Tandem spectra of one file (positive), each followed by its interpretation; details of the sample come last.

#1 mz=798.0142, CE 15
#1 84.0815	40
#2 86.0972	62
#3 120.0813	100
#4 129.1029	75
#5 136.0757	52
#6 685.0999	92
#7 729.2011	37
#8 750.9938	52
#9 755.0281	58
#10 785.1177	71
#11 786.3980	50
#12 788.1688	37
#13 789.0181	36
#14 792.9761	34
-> Not annotated. The spectrum may be mixed. tR 8.3 min.

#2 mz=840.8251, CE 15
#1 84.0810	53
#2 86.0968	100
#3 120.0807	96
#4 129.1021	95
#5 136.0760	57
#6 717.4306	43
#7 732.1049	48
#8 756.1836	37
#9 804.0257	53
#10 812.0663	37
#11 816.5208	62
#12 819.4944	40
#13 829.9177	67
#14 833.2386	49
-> Unknown. The spectrum may be mixed. tR 8.3 min.

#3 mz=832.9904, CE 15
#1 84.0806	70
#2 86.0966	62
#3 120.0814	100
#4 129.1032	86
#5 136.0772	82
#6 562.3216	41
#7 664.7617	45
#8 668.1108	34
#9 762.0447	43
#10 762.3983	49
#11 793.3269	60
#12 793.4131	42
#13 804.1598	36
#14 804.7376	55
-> No annotation. The spectrum may be mixed. tR 8.4 min.

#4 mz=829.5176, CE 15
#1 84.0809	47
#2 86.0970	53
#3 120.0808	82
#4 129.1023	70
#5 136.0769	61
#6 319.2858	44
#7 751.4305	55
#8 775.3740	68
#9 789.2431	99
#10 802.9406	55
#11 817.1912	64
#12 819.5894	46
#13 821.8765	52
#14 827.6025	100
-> Unassigned. The spectrum may be mixed. tR 8.5 min.

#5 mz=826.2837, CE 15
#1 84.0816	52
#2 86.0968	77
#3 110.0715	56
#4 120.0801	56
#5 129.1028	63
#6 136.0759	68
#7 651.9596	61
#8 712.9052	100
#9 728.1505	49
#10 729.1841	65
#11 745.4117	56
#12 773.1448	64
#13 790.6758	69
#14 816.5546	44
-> Unknown. The spectrum may be mixed. tR 8.6 min.

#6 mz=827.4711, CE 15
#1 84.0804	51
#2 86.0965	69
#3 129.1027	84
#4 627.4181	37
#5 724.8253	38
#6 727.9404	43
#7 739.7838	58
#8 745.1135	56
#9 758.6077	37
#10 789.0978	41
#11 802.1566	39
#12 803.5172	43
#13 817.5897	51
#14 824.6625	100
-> Not annotated. The spectrum may be mixed. tR 8.7 min.

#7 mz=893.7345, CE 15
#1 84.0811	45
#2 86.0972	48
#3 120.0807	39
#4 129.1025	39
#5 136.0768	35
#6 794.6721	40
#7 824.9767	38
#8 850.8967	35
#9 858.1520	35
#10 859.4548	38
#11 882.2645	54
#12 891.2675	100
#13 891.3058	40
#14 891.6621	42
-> No confident match or formula. The spectrum may be mixed. tR 8.7 min.

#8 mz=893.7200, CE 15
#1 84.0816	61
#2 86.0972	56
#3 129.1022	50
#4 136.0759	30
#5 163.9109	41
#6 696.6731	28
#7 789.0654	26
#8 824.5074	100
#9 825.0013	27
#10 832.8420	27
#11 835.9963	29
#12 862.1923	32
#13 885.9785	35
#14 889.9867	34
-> Unassigned. The spectrum may be mixed. tR 8.9 min.

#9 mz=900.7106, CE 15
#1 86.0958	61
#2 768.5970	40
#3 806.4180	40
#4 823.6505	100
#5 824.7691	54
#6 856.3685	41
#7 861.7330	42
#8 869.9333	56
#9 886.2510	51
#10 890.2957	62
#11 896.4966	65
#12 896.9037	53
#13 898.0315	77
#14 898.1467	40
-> Not annotated. The spectrum may be mixed. tR 8.9 min.

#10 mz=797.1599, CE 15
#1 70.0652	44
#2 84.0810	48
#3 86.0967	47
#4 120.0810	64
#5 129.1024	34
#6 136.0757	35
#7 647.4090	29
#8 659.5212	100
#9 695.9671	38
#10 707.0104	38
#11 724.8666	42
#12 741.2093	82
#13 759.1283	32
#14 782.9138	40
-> Unknown. The spectrum may be mixed. tR 8.9 min.

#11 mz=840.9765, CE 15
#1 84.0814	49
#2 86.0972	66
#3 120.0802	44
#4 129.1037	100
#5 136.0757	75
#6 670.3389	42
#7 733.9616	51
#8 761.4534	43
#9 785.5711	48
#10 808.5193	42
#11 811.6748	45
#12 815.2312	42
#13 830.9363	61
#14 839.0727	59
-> No annotation. The spectrum may be mixed. tR 8.9 min.

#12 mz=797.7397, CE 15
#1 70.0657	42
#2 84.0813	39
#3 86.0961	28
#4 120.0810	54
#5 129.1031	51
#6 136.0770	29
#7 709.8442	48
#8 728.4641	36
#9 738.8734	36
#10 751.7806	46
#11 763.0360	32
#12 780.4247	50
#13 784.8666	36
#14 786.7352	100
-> No annotation. The spectrum may be mixed. tR 9.0 min.

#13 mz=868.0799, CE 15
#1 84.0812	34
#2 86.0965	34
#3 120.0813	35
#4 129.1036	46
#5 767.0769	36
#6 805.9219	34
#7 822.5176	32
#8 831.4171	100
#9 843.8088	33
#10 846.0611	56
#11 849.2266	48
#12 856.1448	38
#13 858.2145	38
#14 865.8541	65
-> No annotation. The spectrum may be mixed. tR 9.0 min.

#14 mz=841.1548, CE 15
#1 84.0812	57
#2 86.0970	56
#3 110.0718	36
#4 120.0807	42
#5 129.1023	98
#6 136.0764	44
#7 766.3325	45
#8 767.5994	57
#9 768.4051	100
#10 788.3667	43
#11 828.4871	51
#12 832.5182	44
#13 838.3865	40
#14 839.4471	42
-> Unknown. The spectrum may be mixed. tR 9.1 min.

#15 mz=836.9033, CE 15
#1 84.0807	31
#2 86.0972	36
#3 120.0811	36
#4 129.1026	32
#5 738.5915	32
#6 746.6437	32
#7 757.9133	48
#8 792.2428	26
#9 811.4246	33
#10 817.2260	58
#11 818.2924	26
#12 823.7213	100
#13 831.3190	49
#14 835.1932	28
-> No confident match or formula. The spectrum may be mixed. tR 9.1 min.

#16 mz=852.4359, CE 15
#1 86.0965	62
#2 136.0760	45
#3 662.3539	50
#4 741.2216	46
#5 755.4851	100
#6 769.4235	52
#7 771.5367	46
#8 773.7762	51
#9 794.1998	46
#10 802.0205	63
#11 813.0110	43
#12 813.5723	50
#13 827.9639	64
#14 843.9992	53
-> No annotation. The spectrum may be mixed. tR 9.2 min.

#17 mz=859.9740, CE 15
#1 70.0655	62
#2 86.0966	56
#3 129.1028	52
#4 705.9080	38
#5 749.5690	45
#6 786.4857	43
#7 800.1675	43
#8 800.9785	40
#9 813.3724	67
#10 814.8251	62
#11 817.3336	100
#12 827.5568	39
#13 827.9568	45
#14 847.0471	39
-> Not annotated. The spectrum may be mixed. tR 9.2 min.

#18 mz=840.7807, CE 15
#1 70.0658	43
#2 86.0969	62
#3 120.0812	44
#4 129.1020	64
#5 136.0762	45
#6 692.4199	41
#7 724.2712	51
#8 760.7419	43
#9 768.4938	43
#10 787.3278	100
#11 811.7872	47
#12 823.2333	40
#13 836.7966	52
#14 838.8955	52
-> Unknown. The spectrum may be mixed. tR 9.2 min.

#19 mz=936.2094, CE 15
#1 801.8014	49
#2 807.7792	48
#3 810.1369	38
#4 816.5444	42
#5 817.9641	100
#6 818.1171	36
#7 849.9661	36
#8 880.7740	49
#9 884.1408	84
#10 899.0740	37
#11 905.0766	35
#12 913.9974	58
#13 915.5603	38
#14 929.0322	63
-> Not annotated. The spectrum may be mixed. tR 9.2 min.

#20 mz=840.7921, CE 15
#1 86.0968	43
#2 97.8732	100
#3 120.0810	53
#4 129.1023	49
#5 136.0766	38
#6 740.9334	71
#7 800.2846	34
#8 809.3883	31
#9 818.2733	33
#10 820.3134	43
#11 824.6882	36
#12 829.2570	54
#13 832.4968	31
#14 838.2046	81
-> Unknown. The spectrum may be mixed. tR 9.3 min.

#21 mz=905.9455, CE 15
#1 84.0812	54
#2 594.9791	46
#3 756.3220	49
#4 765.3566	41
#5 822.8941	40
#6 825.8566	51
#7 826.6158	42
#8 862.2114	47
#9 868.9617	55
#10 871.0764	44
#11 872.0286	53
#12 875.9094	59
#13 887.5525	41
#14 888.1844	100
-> No annotation. The spectrum may be mixed. tR 9.3 min.

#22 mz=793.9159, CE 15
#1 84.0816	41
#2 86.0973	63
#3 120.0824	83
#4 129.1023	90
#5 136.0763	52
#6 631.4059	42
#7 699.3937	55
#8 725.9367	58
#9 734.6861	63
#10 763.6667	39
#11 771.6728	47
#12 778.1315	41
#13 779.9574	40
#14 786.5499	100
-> No confident match or formula. The spectrum may be mixed. tR 9.3 min.

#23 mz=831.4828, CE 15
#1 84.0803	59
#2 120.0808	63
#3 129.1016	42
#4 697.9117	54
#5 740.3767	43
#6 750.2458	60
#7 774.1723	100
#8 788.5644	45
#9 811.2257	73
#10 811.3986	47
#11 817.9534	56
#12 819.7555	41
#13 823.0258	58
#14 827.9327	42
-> Unassigned. The spectrum may be mixed. tR 9.3 min.

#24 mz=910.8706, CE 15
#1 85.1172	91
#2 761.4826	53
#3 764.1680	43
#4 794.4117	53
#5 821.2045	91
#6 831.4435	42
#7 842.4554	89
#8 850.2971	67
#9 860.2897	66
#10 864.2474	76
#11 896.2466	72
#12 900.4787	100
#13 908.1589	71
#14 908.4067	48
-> No annotation. The spectrum may be mixed. tR 9.4 min.

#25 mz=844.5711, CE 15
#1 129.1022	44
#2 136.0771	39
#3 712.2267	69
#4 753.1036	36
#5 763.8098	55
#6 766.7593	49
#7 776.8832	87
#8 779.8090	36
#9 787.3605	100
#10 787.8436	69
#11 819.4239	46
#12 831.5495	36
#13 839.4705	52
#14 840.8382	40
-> Not annotated. The spectrum may be mixed. tR 9.4 min.

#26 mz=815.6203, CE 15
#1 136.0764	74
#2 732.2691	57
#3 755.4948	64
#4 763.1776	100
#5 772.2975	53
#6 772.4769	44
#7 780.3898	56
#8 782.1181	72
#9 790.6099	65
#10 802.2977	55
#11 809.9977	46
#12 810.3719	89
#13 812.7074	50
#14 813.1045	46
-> No confident match or formula. The spectrum may be mixed. tR 9.4 min.

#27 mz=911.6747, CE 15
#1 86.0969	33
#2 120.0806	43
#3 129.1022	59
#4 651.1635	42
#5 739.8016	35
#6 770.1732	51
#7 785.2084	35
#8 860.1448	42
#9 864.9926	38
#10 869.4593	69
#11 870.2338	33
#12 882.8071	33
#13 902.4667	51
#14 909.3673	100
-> Unknown. The spectrum may be mixed. tR 9.5 min.

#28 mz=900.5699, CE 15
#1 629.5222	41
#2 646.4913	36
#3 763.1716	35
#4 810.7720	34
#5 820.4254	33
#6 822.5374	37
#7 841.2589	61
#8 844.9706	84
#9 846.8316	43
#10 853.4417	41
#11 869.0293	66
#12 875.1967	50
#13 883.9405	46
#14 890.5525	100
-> No confident match or formula. The spectrum may be mixed. tR 9.5 min.

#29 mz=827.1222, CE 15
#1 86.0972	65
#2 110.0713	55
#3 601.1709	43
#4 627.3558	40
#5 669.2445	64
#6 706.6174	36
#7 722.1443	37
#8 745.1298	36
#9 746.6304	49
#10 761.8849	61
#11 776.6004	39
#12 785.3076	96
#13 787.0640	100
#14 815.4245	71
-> No annotation. The spectrum may be mixed. tR 9.5 min.

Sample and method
MS platform: Waters SYNAPT G2-S
